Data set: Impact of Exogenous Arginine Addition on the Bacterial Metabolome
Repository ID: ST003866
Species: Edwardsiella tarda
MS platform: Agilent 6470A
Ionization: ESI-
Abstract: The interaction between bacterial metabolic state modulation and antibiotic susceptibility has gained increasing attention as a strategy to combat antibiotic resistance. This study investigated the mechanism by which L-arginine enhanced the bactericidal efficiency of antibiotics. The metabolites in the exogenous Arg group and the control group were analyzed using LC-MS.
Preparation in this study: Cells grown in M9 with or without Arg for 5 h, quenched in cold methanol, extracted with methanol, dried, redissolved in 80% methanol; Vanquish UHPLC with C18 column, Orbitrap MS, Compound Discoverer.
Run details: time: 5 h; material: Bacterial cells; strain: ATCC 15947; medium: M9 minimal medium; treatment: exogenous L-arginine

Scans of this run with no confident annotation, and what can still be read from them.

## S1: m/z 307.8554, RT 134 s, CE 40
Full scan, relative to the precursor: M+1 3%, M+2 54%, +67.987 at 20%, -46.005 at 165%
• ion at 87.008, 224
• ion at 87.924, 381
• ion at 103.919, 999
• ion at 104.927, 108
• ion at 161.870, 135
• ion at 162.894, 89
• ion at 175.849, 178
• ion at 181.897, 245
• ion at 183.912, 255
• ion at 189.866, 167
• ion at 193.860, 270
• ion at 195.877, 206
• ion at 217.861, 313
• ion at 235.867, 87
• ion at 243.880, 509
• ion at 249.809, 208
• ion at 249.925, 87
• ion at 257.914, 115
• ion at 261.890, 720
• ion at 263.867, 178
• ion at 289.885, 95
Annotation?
Reads as inorganic or metal-containing ion. (p = 0.80)

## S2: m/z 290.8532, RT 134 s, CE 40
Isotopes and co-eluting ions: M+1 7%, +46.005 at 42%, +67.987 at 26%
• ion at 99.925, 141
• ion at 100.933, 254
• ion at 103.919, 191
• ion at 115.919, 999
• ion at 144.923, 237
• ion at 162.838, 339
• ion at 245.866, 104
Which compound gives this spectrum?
Reads as inorganic or metal-containing ion. (p = 0.80)

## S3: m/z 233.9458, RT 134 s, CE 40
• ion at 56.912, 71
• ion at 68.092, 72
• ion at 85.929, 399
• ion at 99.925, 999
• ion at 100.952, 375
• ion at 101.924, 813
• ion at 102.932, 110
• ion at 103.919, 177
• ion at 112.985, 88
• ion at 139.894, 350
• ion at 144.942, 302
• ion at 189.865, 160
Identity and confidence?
Reads as inorganic or metal-containing ion. (p = 0.80) The spectrum may be mixed.

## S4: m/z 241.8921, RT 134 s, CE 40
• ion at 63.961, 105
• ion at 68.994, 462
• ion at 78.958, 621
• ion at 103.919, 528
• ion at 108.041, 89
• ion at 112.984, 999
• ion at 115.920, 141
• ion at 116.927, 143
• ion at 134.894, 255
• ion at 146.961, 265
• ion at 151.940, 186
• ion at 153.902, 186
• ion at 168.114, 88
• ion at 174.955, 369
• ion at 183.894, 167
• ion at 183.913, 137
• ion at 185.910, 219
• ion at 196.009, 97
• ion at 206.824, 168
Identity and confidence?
Reads as inorganic or metal-containing ion. (p = 0.80) The spectrum may be mixed.

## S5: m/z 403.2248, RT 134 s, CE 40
• ion at 78.958, 999 "O3P-"
• ion at 207.847, 160
• ion at 218.902, 156
• ion at 218.947, 335
• ion at 224.765, 255
• ion at 254.144, 165
• ion at 267.232, 828 "C17H31O2-"
• ion at 381.769, 195
• ion at 403.228, 221
Best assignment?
Tentative composition C20H36O6P-. (p = 0.71) The spectrum may be mixed.
Chance of each structure for C20H37O6P [M-H]-: CCCCCCC1CC1CCCCCCCC(=O)OCC1COP(=O)(O)O1 (0.13) | CCCCCCCC=CCCCCCCCC(=O)OCC1COP(=O)(O)O1 (in silico) (0.07) | none of these (0.80)

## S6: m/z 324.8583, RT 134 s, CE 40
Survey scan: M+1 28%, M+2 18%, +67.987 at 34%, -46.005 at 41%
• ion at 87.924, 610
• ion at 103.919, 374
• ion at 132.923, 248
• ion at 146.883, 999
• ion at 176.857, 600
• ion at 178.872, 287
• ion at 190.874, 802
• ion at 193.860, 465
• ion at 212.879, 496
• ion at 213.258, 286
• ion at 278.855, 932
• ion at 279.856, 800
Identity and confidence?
Reads as inorganic or metal-containing ion. (p = 0.80)

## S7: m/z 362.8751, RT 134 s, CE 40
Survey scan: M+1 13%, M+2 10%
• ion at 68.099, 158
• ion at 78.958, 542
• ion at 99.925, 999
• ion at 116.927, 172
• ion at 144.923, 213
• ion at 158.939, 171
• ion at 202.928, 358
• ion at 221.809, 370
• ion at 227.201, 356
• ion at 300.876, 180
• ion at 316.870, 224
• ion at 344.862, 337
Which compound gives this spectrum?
Reads as inorganic or metal-containing ion. (p = 0.80)

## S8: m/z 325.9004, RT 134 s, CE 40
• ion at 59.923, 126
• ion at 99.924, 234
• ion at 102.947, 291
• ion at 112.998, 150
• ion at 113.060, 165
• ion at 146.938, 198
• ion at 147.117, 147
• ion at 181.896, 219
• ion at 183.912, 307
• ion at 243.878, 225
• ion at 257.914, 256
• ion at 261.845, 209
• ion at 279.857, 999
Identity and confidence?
Reads as inorganic or metal-containing ion. (p = 0.80) The spectrum may be mixed.
